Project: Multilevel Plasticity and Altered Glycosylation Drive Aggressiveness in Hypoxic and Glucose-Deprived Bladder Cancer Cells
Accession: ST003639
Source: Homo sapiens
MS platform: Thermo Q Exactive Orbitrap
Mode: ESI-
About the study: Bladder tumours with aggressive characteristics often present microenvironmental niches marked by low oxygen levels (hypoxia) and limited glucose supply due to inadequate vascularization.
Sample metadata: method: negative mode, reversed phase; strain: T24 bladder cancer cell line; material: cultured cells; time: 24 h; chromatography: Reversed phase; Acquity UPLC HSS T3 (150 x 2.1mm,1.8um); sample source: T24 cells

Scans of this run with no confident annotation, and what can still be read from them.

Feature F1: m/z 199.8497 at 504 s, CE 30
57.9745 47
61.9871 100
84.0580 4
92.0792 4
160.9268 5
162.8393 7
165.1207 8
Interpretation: Reads as inorganic or metal-containing ion. The spectrum may be mixed.

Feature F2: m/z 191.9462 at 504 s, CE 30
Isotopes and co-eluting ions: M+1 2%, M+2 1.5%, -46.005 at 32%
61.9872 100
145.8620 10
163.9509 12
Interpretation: Reads as inorganic or metal-containing ion.

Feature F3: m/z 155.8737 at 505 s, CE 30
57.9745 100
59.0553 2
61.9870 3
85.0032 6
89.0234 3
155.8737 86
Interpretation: Reads as inorganic or metal-containing ion.

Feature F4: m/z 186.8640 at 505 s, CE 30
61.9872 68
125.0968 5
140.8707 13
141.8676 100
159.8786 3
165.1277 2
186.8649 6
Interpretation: Reads as inorganic or metal-containing ion.

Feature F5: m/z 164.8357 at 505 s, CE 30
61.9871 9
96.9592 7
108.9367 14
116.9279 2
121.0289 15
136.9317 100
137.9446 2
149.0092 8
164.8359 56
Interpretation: Reads as inorganic or metal-containing ion. The spectrum may be mixed.

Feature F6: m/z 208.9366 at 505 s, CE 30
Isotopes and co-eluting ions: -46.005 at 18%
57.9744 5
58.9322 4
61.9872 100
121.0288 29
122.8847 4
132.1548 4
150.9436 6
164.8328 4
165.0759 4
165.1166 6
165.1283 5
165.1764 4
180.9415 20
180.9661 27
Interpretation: Reads as inorganic or metal-containing ion.

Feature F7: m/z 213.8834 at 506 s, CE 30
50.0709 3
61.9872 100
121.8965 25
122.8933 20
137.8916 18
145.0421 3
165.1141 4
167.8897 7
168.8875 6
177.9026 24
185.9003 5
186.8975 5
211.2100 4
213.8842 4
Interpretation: Reads as inorganic or metal-containing ion.

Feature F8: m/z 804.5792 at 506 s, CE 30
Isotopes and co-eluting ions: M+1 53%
78.9578 12
165.1225 11
165.1770 6
168.0421 7
224.0685 7
253.2180 12 C16H29O2-
255.2339 62 C16H31O2-
276.1179 6
281.2494 100 C18H33O2-
448.3927 6 C25H55NO3P-
520.5925 6
660.4764 11
737.7181 7
739.8845 7
Interpretation: Probably PC 34:1, C42H82NO8P, as [M+HCOO]-.

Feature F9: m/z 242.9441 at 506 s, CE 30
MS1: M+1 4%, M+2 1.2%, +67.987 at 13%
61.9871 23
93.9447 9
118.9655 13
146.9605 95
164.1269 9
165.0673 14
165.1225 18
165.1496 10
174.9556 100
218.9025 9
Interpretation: Reads as inorganic or metal-containing ion. This scan alone may not settle the call.

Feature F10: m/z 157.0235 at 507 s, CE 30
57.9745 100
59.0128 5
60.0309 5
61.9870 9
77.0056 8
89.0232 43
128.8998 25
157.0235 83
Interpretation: Reads as inorganic or metal-containing ion. The spectrum may be mixed.

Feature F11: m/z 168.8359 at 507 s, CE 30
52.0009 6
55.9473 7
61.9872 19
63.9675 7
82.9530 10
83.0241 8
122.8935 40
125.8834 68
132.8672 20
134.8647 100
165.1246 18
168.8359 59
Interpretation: Reads as inorganic or metal-containing ion.

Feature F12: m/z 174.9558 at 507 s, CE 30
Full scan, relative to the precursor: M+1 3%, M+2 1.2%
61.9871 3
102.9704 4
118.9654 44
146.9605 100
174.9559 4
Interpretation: Reads as inorganic or metal-containing ion.

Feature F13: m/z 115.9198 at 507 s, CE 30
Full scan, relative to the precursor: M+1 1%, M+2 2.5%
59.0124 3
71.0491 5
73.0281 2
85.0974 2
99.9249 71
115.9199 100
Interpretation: Reads as inorganic or metal-containing ion. This scan alone may not settle the call.

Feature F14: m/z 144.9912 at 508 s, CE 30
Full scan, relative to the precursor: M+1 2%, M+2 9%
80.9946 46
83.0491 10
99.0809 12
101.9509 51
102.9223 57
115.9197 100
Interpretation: Reads as inorganic or metal-containing ion.

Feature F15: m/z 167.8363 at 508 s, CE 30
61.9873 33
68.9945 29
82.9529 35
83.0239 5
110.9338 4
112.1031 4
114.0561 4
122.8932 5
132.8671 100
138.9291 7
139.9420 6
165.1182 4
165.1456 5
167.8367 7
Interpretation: Reads as inorganic or metal-containing ion.

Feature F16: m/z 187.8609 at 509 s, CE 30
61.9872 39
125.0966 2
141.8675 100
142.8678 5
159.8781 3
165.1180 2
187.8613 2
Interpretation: Reads as inorganic or metal-containing ion.

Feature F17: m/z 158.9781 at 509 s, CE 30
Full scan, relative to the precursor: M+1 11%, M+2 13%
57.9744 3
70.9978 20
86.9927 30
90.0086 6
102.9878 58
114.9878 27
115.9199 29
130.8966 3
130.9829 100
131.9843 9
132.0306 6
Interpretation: Losses from the precursor: CO to 130.9829, CO2 to 114.9878.

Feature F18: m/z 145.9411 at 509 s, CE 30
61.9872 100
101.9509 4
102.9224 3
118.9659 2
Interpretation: Reads as inorganic or metal-containing ion. The spectrum may be mixed.

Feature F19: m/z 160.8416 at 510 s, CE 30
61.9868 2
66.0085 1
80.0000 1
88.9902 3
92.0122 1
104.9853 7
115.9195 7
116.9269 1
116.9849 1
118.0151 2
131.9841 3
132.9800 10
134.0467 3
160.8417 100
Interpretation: Reads as inorganic or metal-containing ion.

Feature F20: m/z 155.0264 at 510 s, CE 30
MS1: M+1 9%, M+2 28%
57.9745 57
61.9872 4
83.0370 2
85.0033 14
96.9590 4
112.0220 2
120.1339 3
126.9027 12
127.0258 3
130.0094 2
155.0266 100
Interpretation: Reads as inorganic or metal-containing ion.

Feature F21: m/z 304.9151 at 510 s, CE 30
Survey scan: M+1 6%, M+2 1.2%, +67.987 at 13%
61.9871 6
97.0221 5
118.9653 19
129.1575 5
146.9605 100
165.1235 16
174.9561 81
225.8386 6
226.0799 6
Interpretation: Reads as inorganic or metal-containing ion.

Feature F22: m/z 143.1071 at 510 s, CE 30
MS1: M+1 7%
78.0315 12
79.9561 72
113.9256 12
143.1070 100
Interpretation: Reads as inorganic or metal-containing ion. This scan alone may not settle the call.

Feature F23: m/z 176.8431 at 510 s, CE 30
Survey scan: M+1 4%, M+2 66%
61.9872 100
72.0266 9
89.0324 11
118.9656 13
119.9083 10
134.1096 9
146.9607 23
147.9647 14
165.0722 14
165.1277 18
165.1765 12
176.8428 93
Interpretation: Reads as inorganic or metal-containing ion.

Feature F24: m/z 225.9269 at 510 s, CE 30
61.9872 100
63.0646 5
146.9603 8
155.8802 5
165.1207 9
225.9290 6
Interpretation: Reads as inorganic or metal-containing ion. This scan alone may not settle the call.

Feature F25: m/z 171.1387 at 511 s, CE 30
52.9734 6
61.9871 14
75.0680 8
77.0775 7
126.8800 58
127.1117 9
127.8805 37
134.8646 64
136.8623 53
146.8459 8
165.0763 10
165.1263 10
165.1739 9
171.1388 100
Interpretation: Reads as inorganic or metal-containing ion. The spectrum may be mixed.

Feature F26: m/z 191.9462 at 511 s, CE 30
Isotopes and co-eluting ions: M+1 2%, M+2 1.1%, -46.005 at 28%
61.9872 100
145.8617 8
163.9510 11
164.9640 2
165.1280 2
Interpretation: Reads as inorganic or metal-containing ion. This scan alone may not settle the call.

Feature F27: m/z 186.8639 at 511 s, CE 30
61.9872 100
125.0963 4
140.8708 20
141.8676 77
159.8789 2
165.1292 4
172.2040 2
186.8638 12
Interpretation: Reads as inorganic or metal-containing ion.

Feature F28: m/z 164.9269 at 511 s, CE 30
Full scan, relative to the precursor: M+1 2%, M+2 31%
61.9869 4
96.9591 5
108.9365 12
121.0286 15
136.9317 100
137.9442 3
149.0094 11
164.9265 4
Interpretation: Reads as inorganic or metal-containing ion.

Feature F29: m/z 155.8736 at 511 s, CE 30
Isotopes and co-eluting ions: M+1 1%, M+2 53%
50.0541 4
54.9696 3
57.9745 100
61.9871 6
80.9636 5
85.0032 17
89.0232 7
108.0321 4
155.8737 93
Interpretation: Reads as inorganic or metal-containing ion.
